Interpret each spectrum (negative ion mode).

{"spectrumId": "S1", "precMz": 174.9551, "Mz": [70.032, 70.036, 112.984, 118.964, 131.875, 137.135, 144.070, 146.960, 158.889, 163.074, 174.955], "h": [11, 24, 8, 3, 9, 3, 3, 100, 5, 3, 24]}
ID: Likely inorganic or metal-containing ion. Estimated probability 0.80. Eluted at 26.8 min. Energy setting: 21.5.

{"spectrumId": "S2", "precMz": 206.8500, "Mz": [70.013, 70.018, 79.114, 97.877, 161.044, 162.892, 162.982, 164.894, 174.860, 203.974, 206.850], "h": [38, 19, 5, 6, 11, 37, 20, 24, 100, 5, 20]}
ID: Likely inorganic or metal-containing ion. Estimated probability 0.80. The spectrum may be mixed. Eluted at 26.8 min. Energy setting: 21.5.

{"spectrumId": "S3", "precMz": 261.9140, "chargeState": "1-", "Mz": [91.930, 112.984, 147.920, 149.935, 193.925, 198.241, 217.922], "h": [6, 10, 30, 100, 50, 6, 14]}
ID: Likely inorganic or metal-containing ion. Estimated probability 0.80. Eluted at 26.8 min. Energy setting: 21.5.

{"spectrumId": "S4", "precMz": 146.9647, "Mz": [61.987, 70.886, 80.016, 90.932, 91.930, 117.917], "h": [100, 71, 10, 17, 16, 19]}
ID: Likely inorganic or metal-containing ion. Estimated probability 0.80. The spectrum may be mixed. Eluted at 26.8 min. Energy setting: 21.5.

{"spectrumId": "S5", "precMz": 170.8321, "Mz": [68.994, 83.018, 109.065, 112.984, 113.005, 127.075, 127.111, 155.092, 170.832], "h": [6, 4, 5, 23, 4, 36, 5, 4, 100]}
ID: Likely inorganic or metal-containing ion. Estimated probability 0.80. The spectrum may be mixed. Eluted at 26.8 min. Energy setting: 21.5.

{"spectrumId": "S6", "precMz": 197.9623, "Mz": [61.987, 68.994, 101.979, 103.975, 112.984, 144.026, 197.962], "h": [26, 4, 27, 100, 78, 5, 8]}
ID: Likely inorganic or metal-containing ion. Estimated probability 0.80. Eluted at 26.8 min. Energy setting: 21.5.

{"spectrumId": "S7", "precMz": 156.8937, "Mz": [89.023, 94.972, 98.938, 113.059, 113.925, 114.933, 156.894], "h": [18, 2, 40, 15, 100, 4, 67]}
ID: Likely inorganic or metal-containing ion. Estimated probability 0.80. The spectrum may be mixed. Eluted at 26.8 min. Energy setting: 21.5.

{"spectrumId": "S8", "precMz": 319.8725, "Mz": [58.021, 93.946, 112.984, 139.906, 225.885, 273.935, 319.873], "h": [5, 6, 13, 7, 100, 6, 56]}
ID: Likely inorganic or metal-containing ion. Estimated probability 0.80. Eluted at 26.8 min. Energy setting: 21.5.

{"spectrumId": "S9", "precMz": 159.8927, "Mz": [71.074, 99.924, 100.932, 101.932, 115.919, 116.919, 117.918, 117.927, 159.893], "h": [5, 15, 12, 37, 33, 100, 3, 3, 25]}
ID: Likely inorganic or metal-containing ion. Estimated probability 0.80. The spectrum may be mixed. Eluted at 26.8 min. Energy setting: 21.5.

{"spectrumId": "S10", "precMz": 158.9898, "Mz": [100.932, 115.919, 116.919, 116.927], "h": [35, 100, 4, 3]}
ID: Likely inorganic or metal-containing ion. Estimated probability 0.80. The spectrum may be mixed. Eluted at 26.8 min. Energy setting: 21.5.

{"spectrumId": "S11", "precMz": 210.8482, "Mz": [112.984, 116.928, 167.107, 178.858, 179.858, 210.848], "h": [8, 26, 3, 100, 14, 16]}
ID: Likely inorganic or metal-containing ion. Estimated probability 0.80. The spectrum may be mixed. Eluted at 26.8 min. Energy setting: 21.5.

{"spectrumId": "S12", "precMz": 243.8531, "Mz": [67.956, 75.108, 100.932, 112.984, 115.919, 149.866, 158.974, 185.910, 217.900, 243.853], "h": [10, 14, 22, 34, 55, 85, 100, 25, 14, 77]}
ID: Likely inorganic or metal-containing ion. Estimated probability 0.80. Eluted at 26.8 min. Energy setting: 21.5.

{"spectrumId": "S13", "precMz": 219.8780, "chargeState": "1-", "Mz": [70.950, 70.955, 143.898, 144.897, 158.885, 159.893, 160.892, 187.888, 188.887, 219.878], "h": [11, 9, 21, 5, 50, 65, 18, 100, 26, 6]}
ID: Likely inorganic or metal-containing ion. Estimated probability 0.80. Eluted at 26.8 min. Energy setting: 21.5.

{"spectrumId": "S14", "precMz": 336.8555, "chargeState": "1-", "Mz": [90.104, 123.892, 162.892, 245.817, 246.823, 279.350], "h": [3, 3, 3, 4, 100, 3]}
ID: Likely inorganic or metal-containing ion. Estimated probability 0.80. Eluted at 26.8 min. Energy setting: 21.5.

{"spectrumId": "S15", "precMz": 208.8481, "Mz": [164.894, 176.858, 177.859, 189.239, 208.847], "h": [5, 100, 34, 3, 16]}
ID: Likely inorganic or metal-containing ion. Estimated probability 0.80. Eluted at 26.8 min. Energy setting: 21.5.

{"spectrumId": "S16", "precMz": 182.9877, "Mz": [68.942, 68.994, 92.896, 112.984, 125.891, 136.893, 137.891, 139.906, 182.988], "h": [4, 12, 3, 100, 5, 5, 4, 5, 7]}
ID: Likely inorganic or metal-containing ion. Estimated probability 0.80. Eluted at 26.9 min. Energy setting: 21.5.

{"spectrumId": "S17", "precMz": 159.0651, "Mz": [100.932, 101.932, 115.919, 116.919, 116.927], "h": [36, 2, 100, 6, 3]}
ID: Likely inorganic or metal-containing ion. Estimated probability 0.80. The spectrum may be mixed. Eluted at 26.9 min. Energy setting: 21.5.

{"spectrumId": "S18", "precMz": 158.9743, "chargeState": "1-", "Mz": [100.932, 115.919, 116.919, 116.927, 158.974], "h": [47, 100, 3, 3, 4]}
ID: Likely inorganic or metal-containing ion. Estimated probability 0.80. Eluted at 26.9 min. Energy setting: 21.5.

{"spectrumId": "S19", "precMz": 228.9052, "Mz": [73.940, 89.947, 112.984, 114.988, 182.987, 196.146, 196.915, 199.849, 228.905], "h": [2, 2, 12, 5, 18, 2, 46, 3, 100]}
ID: Likely inorganic or metal-containing ion. Estimated probability 0.80. Eluted at 26.9 min. Energy setting: 21.5.

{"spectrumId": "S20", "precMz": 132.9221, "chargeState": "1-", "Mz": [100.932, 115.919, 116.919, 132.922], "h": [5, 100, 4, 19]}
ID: Likely inorganic or metal-containing ion. A better scan would help confirm this. Estimated probability 0.77. Eluted at 26.9 min. Energy setting: 21.5.

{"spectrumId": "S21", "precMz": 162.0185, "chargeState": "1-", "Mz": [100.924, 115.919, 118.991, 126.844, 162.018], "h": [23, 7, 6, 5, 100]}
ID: Likely inorganic or metal-containing ion. Estimated probability 0.65. Eluted at 26.9 min. Energy setting: 21.5.

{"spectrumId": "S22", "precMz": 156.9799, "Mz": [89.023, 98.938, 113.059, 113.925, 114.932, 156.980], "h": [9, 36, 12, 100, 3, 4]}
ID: Likely inorganic or metal-containing ion. Estimated probability 0.80. Eluted at 26.9 min. Energy setting: 21.5.

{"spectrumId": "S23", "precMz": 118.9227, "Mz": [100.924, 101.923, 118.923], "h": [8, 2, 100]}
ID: Likely inorganic or metal-containing ion. A better scan would help confirm this. Estimated probability 0.78. The spectrum may be mixed. Eluted at 26.9 min. Energy setting: 21.5.

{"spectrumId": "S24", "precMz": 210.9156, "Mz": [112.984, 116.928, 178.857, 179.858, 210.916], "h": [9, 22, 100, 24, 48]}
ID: Likely inorganic or metal-containing ion. Estimated probability 0.80. The spectrum may be mixed. Eluted at 26.9 min. Energy setting: 21.5.

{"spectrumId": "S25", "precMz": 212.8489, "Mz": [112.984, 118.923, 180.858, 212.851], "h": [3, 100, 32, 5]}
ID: Likely inorganic or metal-containing ion. Estimated probability 0.80. The spectrum may be mixed. Eluted at 26.9 min. Energy setting: 21.5.

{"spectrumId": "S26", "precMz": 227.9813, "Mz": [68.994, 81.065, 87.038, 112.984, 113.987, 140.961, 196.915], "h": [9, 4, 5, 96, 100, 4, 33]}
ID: Likely inorganic or metal-containing ion. Estimated probability 0.80. Eluted at 26.9 min. Energy setting: 21.5.

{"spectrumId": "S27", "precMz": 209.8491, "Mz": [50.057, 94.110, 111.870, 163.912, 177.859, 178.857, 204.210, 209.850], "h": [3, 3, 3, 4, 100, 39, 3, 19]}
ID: Likely inorganic or metal-containing ion. A better scan would help confirm this. Estimated probability 0.78. Eluted at 26.9 min. Energy setting: 21.5.

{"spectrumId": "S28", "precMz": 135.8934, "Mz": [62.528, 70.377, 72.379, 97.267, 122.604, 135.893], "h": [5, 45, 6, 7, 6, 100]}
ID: Likely inorganic or metal-containing ion. A better scan would help confirm this. Estimated probability 0.78. Eluted at 26.9 min. Energy setting: 21.5.

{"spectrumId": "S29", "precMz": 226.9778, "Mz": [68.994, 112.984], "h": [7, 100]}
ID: Likely inorganic or metal-containing ion. A better scan would help confirm this. Estimated probability 0.77. Eluted at 26.9 min. Energy setting: 21.5.

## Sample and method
Source: Solanum lycopersicum
Mass spectrometer: Thermo Q Exactive Plus Orbitrap
Sample: extract: isopropanol/chloroform/methanol lipid extraction; material: roots; treatment: control (no waterlogging); strain: Moneymaker; method: C30 reversed phase, negative mode; chromatography: Reversed phase; Thermo Accucore C30 (150 x 2.1mm,2.6um)
Title: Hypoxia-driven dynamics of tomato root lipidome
